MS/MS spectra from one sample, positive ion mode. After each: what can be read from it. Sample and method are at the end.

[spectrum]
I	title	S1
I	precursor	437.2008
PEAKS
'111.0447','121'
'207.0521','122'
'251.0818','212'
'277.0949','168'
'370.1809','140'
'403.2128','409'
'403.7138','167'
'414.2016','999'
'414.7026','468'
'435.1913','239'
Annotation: Neutral losses: H2S to 403.2128. Elutes at 3.2 min.

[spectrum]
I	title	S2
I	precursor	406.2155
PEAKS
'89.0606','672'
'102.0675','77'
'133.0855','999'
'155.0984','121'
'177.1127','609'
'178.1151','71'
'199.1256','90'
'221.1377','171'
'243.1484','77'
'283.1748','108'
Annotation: By mass alone: 89.0606 C4H9O2+. Possible markers: 89.0606 (polyethylene glycol unit). Elutes at 3.3 min.

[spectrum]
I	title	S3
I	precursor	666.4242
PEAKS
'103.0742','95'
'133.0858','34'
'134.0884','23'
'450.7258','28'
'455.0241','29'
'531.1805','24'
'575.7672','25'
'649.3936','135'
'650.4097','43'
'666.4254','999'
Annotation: Best ion formula, uncertain: C29H64NO15+. This scan alone may not settle the call. Elutes at 3.3 min.

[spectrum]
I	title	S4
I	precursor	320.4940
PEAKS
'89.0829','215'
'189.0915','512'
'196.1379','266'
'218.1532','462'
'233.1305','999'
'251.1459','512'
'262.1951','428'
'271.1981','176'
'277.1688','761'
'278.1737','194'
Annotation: Unknown. Elutes at 3.4 min.

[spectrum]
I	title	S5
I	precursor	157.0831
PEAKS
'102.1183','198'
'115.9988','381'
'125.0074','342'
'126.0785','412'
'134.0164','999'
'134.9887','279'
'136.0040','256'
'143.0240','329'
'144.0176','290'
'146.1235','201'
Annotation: Best ion formula, uncertain: C6H14NaO3+. Another ion of the same compound would help confirm this. Elutes at 3.4 min.

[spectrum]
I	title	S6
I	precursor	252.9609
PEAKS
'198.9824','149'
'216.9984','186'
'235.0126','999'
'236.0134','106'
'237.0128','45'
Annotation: Likely inorganic or metal-containing ion. This scan alone may not settle the call. (p = 0.76). Elutes at 3.4 min.

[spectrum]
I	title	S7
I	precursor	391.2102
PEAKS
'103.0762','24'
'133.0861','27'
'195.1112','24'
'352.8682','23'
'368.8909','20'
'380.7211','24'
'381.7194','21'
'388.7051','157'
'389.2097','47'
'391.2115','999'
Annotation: No annotation. Elutes at 3.4 min.

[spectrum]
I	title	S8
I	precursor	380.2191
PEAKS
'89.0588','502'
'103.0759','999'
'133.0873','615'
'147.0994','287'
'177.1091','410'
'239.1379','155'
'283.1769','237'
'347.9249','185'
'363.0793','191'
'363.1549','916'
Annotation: By mass alone: 89.0588 C4H9O2+. Possible markers: 89.0588 (polyethylene glycol unit). Elutes at 3.4 min.

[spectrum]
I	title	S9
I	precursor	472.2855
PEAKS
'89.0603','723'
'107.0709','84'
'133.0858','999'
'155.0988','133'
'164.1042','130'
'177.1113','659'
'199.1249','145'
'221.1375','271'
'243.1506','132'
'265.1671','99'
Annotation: By mass alone: 89.0603 C4H9O2+. Possible markers: 89.0603 (polyethylene glycol unit). Elutes at 3.4 min.

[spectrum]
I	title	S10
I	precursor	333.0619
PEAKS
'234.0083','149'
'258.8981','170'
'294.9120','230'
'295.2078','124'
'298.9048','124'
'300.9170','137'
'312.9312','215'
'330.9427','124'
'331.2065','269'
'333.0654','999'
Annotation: Composition C12H14N4NaO4S+; not identified further. Another ion of the same compound would help confirm this. Some main peaks are unassigned, so the spectrum may be mixed. Elutes at 3.5 min.

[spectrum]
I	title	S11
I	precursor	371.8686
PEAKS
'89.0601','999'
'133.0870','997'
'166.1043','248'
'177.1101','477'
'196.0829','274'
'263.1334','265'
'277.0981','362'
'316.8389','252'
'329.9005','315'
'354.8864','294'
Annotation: By mass alone: 89.0601 C4H9O2+. Possible markers: 89.0601 (polyethylene glycol unit). Elutes at 3.5 min.

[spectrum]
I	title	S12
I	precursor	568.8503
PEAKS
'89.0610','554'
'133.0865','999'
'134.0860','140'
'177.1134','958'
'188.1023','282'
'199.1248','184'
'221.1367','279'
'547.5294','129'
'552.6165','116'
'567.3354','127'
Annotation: By mass alone: 89.0610 C4H9O2+. Possible markers: 89.0610 (polyethylene glycol unit). Elutes at 3.6 min.

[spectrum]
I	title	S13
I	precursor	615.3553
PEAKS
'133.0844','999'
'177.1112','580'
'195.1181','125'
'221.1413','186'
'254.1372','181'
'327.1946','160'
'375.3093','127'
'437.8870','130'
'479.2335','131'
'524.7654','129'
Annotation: Not annotated. Elutes at 3.6 min.

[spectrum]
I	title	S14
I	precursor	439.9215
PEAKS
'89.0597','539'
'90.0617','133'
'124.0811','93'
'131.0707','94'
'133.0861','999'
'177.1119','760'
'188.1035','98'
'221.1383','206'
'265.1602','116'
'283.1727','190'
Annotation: By mass alone: 89.0597 C4H9O2+. Possible markers: 89.0597 (polyethylene glycol unit). Elutes at 3.7 min.

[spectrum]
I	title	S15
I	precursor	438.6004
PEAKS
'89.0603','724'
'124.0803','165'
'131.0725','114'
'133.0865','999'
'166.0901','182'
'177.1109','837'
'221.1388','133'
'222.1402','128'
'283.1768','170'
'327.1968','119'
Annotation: By mass alone: 89.0603 C4H9O2+. Possible markers: 89.0603 (polyethylene glycol unit). Elutes at 3.7 min.

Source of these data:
Species: Homo sapiens
Instrument: maXis
Material: facial skin swab
Extract: ethanol-water 1:1
Method: C18 reverse phase, ESI positive, maXis
Clinical group: healthy
Data set: Shiseido skin samples
Keywords: skin, beauty products
